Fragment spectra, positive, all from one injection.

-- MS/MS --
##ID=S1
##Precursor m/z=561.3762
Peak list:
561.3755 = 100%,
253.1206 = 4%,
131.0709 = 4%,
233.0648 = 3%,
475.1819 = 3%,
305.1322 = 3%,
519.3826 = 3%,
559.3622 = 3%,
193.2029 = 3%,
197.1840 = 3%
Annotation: Best ion formula, uncertain: C28H58KO8+. Another ion of the same compound would help confirm this. Eluted at 7.0 min.

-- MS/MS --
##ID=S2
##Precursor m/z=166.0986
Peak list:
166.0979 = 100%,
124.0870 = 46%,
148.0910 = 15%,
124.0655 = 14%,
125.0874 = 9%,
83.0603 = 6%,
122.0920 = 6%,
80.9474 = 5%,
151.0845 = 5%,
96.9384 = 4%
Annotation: Mass differences fit C2H2O to 124.0870. Fragments with one fitting formula: 83.0603 C4H7N2+. Eluted at 9.9 min.

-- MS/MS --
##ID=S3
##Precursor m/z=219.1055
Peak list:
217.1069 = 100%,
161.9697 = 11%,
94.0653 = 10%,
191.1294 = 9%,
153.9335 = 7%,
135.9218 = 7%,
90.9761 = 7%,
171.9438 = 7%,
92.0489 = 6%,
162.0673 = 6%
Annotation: No annotation. Eluted at 10.3 min.

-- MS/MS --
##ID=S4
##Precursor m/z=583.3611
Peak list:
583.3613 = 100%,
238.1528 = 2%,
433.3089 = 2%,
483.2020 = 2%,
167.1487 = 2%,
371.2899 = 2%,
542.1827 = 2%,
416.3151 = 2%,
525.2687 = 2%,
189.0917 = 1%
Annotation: Best ion formula, uncertain: C33H52NaO7+. Eluted at 7.0 min.

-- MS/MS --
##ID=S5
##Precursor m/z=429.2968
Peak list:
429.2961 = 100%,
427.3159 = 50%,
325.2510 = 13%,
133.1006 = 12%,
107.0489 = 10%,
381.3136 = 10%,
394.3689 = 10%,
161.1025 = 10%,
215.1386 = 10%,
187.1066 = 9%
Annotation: Fragments with one fitting formula: 133.1006 C10H13+, 107.0489 C7H7O+. Eluted at 7.0 min.
